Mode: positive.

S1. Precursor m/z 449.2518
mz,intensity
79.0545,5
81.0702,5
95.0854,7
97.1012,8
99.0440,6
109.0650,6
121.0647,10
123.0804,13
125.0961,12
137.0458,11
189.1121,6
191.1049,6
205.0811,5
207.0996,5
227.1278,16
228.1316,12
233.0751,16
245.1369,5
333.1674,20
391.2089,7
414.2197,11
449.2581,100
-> Low-mass fragments fit 137.0458 C5H5N4O+, 125.0961 C8H13O+, 123.0804 C8H11O+, 121.0647 C8H9O+, 109.0650 C7H9O+, 99.0440 C5H7O2+, 97.1012 C7H13+, 95.0854 C7H11+, 81.0702 C6H9+, 79.0545 C6H7+. Retention time: 4.4 min.

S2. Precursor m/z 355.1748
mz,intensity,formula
81.0701,24,C6H9+
91.0542,18,C7H7+
93.0699,20,C7H9+
95.0855,22,C7H11+
105.0699,34,C8H9+
107.0855,29,C8H11+
117.0699,34,C9H9+
119.0855,24,C9H11+
131.0855,35,C10H11+
133.1011,57,C10H13+
145.1012,34,C11H13+
147.1168,26,C11H15+
157.1012,24,C12H13+
159.1168,30,C12H15+
175.1118,70,C12H15O+
199.1481,21,C15H19+
213.1638,33,C16H21+
227.1792,20,
235.1328,100,C14H19O3+
245.1536,18,C16H21O2+
319.2421,16,
337.2527,24,
-> Best ion formula, uncertain: C18H27O7+. Retention time: 4.5 min.

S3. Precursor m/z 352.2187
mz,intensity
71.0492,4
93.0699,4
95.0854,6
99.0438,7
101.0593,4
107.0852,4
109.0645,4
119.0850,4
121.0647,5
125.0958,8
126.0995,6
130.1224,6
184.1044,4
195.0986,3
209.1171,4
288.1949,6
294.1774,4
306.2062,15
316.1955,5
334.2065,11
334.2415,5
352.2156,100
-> Low-mass fragments fit 130.1224 C7H16NO+, 125.0958 C8H13O+, 121.0647 C8H9O+, 119.0850 C9H11+, 109.0645 C7H9O+, 107.0852 C8H11+, 101.0593 C5H9O2+, 99.0438 C5H7O2+, 95.0854 C7H11+, 93.0699 C7H9+, 71.0492 C4H7O+. Retention time: 4.3 min.

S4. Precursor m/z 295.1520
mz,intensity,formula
55.0547,24,C4H7+
67.0546,55,C5H7+
69.0702,39,C5H9+
71.0858,23,C5H11+
79.0544,31,C6H7+
81.0700,64,C6H9+
93.0699,51,C7H9+
95.0855,68,C7H11+
97.1012,24,C7H13+
107.0854,40,C8H11+
109.1012,43,C8H13+
119.0855,29,C9H11+
121.1011,40,C9H13+
123.0804,43,C8H11O+
125.0961,27,C8H13O+
133.1012,25,C10H13+
135.1167,32,C10H15+
137.0961,46,C9H13O+
151.1117,31,C10H15O+
249.2213,24,
277.2158,100,
295.1514,51,C14H24NaO5+ (precursor)
-> Best ion formula, uncertain: C14H24NaO5+. Retention time: 4.5 min.

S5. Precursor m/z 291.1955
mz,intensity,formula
67.0545,13,C5H7+
81.0700,16,C6H9+
83.0493,10,C5H7O+
91.0541,10,C7H7+
93.0700,15,C7H9+
95.0855,14,C7H11+
105.0700,14,C8H9+
107.0855,18,C8H11+
109.0647,15,C7H9O+
119.0856,16,C9H11+
121.1011,11,C9H13+
123.0804,13,C8H11O+
131.0854,13,C10H11+
133.1013,13,C10H13+
135.0806,16,C9H11O+
145.1012,18,C11H13+
147.0802,10,C10H11O+
149.0962,17,C10H13O+
161.0960,13,C11H13O+
163.1116,25,C11H15O+
273.1836,41,
291.1952,100,C18H27O3+ (precursor)
-> Composition C18H27O3+; not identified further. Retention time: 4.2 min.

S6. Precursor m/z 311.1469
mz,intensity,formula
55.0548,20,C4H7+
67.0546,26,C5H7+
71.0858,20,C5H11+
81.0701,31,C6H9+
83.0855,17,C6H11+
93.0699,25,C7H9+
95.0492,16,C6H7O+
95.0856,35,C7H11+
97.1011,20,C7H13+
99.0805,24,C6H11O+
107.0855,26,C8H11+
109.1011,23,C8H13+
111.0804,36,C7H11O+
119.0854,17,C9H11+
121.1011,17,C9H13+
125.0962,31,C8H13O+
139.1118,18,C9H15O+
149.0961,17,C10H13O+
151.1116,20,C10H15O+
275.2002,31,
293.2112,56,
311.1472,100,C14H24NaO6+ (precursor)
-> Best ion formula, uncertain: C14H24NaO6+. Retention time: 4.3 min.

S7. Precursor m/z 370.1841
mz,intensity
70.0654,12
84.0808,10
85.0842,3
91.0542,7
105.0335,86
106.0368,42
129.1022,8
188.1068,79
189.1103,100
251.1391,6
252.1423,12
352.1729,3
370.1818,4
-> Best ion formula, uncertain: C21H25N2O4+. The selected precursor is its M+1 isotope peak. Retention time: 4.1 min.

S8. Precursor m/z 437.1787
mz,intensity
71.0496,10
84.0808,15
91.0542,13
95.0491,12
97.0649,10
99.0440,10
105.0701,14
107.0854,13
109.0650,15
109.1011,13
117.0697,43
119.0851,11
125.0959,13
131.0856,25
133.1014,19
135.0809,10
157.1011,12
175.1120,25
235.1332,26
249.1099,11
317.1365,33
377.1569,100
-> Mass differences fit C2H4O2 to 377.1569. Low-mass fragments fit 157.1011 C12H13+, 135.0809 C9H11O+, 133.1014 C10H13+, 131.0856 C10H11+, 125.0959 C8H13O+, 119.0851 C9H11+, 117.0697 C9H9+, 109.1011 C8H13+, 109.0650 C7H9O+, 107.0854 C8H11+, 105.0701 C8H9+, 99.0440 C5H7O2+, 97.0649 C6H9O+, 95.0491 C6H7O+, 91.0542 C7H7+, 84.0808 C5H10N+, 71.0496 C4H7O+. Retention time: 4.5 min.

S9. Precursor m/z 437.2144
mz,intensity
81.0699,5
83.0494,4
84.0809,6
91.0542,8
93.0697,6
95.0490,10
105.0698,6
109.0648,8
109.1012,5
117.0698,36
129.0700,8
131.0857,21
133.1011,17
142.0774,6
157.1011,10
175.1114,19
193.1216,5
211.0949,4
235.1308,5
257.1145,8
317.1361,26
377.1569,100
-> Candidate ion formulas, none certain: C18H38KO9+ (score 0.11, explains 94%). Low-mass fragments fit 157.1011 C12H13+, 133.1011 C10H13+, 131.0857 C10H11+, 129.0700 C10H9+, 117.0698 C9H9+, 109.0648 C7H9O+, 105.0698 C8H9+, 95.0490 C6H7O+, 93.0697 C7H9+, 91.0542 C7H7+, 84.0809 C5H10N+. Retention time: 4.5 min.

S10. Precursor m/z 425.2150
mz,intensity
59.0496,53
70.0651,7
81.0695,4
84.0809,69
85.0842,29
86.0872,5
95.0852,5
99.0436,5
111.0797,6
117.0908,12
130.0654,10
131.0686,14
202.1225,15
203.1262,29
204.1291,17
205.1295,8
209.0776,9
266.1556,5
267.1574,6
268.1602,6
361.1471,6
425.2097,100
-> Low-mass fragments fit 130.0654 C9H8N+, 117.0908 C6H13O2+, 99.0436 C5H7O2+, 95.0852 C7H11+, 84.0809 C5H10N+, 81.0695 C6H9+, 70.0651 C4H8N+, 59.0496 C3H7O+. Commonly read as 84.0809 (lysine or pipecolate immonium), though other structures fit. Retention time: 4.2 min.

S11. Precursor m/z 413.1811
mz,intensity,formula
55.0547,4,
81.0700,6,C6H9+
83.0855,7,C6H11+
87.0441,4,
89.0597,23,C4H9O2+
95.0854,9,C7H11+
97.1012,6,C7H13+
105.0335,12,C7H5O+
105.0698,4,
107.0854,4,
109.1011,4,C8H13+
111.0802,4,
113.0596,5,C6H9O2+
115.0388,13,C5H7O3+
123.0803,9,C8H11O+
125.0959,7,C8H13O+
137.0959,5,C9H13O+
149.0597,100,C9H9O2+
151.0753,5,C9H11O2+
189.1123,5,C9H17O4+
193.0857,9,C11H13O3+
206.1902,8,
-> C20H29O9+; most likely C20H28O9 as [M+H]+. No structure assigned. Retention time: 4.5 min.

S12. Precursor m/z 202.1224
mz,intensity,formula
84.0809,100,C5H10N+
91.0542,11,C7H7+
202.1221,17,C13H16NO+ (precursor)
-> C13H16NO+; most likely C13H15NO as [M+H]+. No structure assigned. Retention time: 4.2 min.
Possible structures for C13H15NO [M+H]+ (probability): Phenylazabicyclo-(4,2,0)-Octanon, O=C1C(c2ccccc2)C2CCCCN12: 37%; 1,2,3,4,7,11b-hexahydrobenzo[a]quinolizin-6-one, O=C1Cc2ccccc2C2CCCCN12: 5%; something else: 58%

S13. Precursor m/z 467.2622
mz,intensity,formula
70.0654,4,
99.0442,3,
111.0418,5,C4H8NaO2+
121.0649,33,C8H9O+
122.0681,14,
123.0419,8,C5H8NaO2+
167.0678,10,C7H12NaO3+
180.1017,5,
207.0986,4,C10H16NaO3+
233.1161,9,
250.1800,6,
251.1254,100,C12H20NaO4+
251.1824,8,
265.1403,12,C13H22NaO4+
281.1932,3,
291.1563,6,C15H24NaO4+
293.1357,20,C14H22NaO5+
309.1679,8,C15H26NaO5+
323.2051,6,
351.1785,12,C17H28NaO6+
467.2683,24,
-> Best ion formula, uncertain: C23H40NaO8+. Retention time: 4.2 min.

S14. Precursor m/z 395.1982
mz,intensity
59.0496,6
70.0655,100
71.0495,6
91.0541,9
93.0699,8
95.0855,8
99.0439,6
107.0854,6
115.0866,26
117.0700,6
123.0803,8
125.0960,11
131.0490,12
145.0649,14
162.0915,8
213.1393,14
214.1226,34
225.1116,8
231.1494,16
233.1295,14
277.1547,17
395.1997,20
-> Low-mass fragments fit 125.0960 C8H13O+, 123.0803 C8H11O+, 117.0700 C9H9+, 115.0866 C5H11N2O+, 107.0854 C8H11+, 99.0439 C5H7O2+, 95.0855 C7H11+, 93.0699 C7H9+, 91.0541 C7H7+, 71.0495 C4H7O+, 70.0655 C4H8N+, 59.0496 C3H7O+. Commonly read as 70.0655 (proline immonium), though other structures fit. Retention time: 4.5 min.

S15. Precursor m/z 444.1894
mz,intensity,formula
59.0495,3,C3H7O+
198.0522,3,C10H9NNaO2+
241.1312,67,C13H18N2NaO+
242.1150,14,C13H17NNaO2+
287.1365,6,C14H20N2NaO3+
444.1894,100,C24H27N3NaO4+ (precursor)
-> Best ion formula, uncertain: C24H27N3NaO4+. Retention time: 4.2 min.

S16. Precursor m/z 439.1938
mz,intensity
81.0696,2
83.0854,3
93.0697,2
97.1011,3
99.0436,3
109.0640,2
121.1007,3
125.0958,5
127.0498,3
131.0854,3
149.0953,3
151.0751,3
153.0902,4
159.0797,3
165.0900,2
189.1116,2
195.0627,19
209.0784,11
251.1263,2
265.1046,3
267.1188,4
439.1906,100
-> Candidate ion formulas, none certain: C18H27N6O7+ (score 0.12, explains 82%). Low-mass fragments fit 131.0854 C10H11+, 127.0498 C5H7N2O2+, 125.0958 C8H13O+, 121.1007 C9H13+, 99.0436 C5H7O2+, 97.1011 C7H13+, 93.0697 C7H9+, 83.0854 C6H11+, 81.0696 C6H9+. Retention time: 4.1 min.

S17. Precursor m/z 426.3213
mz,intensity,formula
59.0497,17,C3H7O+
67.0544,8,C5H7+
70.0655,8,
81.0699,9,C6H9+
83.0495,7,C5H7O+
91.0545,7,C7H7+
93.0700,15,C7H9+
95.0857,10,C7H11+
97.0646,7,C6H9O+
99.0439,8,C5H7O2+
105.0702,14,C8H9+
107.0855,9,C8H11+
109.0645,12,C7H9O+
109.1010,11,C8H13+
121.0648,11,C8H9O+
121.1014,14,C9H13+
125.0955,10,C8H13O+
133.1009,9,C10H13+
185.1334,7,C14H17+
337.2524,7,C24H33O+
355.2630,100,C24H35O2+
373.2728,17,C24H37O3+
-> Likely cholic acid, CC(CCC(=O)O)C1CCC2C3C(O)CC4CC(O)CCC4(C)C3CC(O)C12C or a close isomer (C24H40O5, [M+NH4]+). Likely class: Steroids and steroid derivatives. Retention time: 4.3 min.
Possible structures for C24H40O5 [M+NH4]+ (probability): cholic acid, CC(CCC(=O)O)C1CCC2C3C(O)CC4CC(O)CCC4(C)C3CC(O)C12C: 26%; 1beta,3alpha,7alpha-Trihydroxy-5beta-cholan-24-oic Acid, CC(CCC(=O)O)C1CCC2C3C(O)CC4CC(O)CC(O)C4(C)C3CCC12C: 8%; avicholic acid, CC(CCC(=O)O)C1C(O)CC2C3C(O)CC4CC(O)CCC4(C)C3CCC21C: 7%; CC(CCC(=O)O)C1CCC2C3C(O)CC4CC(O)CCC4(C)C3C(O)CC12C: 7%; CC(CCC(=O)O)C1C(O)CC2C3C(O)CC4CCCCC4(C)C3CC(O)C21C: 7%; something else: 45%

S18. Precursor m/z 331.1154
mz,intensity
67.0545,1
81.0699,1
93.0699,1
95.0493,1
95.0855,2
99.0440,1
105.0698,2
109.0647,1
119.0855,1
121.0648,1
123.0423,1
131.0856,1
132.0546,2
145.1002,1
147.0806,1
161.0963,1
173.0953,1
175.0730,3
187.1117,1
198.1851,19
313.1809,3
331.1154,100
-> Best ion formula, uncertain: C16H20NaO6+. Retention time: 4.5 min.

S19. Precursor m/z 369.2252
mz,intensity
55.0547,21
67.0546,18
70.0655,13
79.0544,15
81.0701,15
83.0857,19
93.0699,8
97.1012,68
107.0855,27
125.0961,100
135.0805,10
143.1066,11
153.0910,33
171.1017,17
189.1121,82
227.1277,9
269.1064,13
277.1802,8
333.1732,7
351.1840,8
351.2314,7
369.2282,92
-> Low-mass fragments fit 171.1017 C9H15O3+, 153.0910 C9H13O2+, 143.1066 C8H15O2+, 135.0805 C9H11O+, 125.0961 C8H13O+, 107.0855 C8H11+, 97.1012 C7H13+, 93.0699 C7H9+, 83.0857 C6H11+, 81.0701 C6H9+, 79.0544 C6H7+, 70.0655 C4H8N+, 67.0546 C5H7+, 55.0547 C4H7+. Retention time: 4.4 min.

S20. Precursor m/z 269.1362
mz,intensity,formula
57.0340,17,C3H5O+
67.0546,49,C5H7+
69.0703,18,C5H9+
79.0544,29,C6H7+
81.0700,57,C6H9+
83.0857,17,C6H11+
91.0542,21,C7H7+
93.0698,58,C7H9+
95.0856,17,C7H11+
97.0646,14,C6H9O+
105.0699,13,C8H9+
107.0855,48,C8H11+
121.1011,22,C9H13+
131.0856,32,C10H11+
133.1012,16,C10H13+
135.1168,11,C10H15+
149.0961,52,C10H13O+
149.1325,37,C11H17+
159.1168,17,
177.1279,11,C12H17O+
223.1307,19,C11H20NaO3+
269.1359,100,C12H22NaO5+ (precursor)
-> Best ion formula, uncertain: C12H22NaO5+. Retention time: 4.2 min.

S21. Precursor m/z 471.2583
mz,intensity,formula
55.0547,28,C4H7+
79.0544,31,C6H7+
81.0701,37,C6H9+
93.0700,43,C7H9+
95.0856,24,C7H11+
97.1012,91,C7H13+
107.0855,44,C8H11+
121.1012,99,C9H13+
125.0960,97,C8H13O+
135.1168,36,C10H15+
139.1118,56,C9H15O+
145.1011,25,C11H13+
163.1117,68,C11H15O+
189.1121,51,C9H17O4+
227.0593,34,
227.1277,95,C12H19O4+
245.0697,89,
245.1379,100,C12H21O5+
263.0801,43,
273.1010,39,
301.0956,39,
471.2577,58,C24H39O9+ (precursor)
-> C24H39O9+; most likely C24H38O9 as [M+H]+. No structure assigned. Retention time: 4.6 min.

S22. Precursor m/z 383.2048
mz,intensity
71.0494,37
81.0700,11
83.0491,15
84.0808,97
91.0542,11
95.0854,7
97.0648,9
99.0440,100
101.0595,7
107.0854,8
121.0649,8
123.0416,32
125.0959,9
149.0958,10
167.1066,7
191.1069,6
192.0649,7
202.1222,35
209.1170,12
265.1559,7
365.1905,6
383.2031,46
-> Low-mass fragments fit 149.0958 C10H13O+, 125.0959 C8H13O+, 121.0649 C8H9O+, 107.0854 C8H11+, 101.0595 C5H9O2+, 99.0440 C5H7O2+, 97.0648 C6H9O+, 95.0854 C7H11+, 91.0542 C7H7+, 84.0808 C5H10N+, 83.0491 C5H7O+, 81.0700 C6H9+, 71.0494 C4H7O+. Commonly read as 84.0808 (lysine or pipecolate immonium), though other structures fit. Retention time: 4.1 min.

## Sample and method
Source given for the study: environmental samples
Acquired on: Q Exactive
Sample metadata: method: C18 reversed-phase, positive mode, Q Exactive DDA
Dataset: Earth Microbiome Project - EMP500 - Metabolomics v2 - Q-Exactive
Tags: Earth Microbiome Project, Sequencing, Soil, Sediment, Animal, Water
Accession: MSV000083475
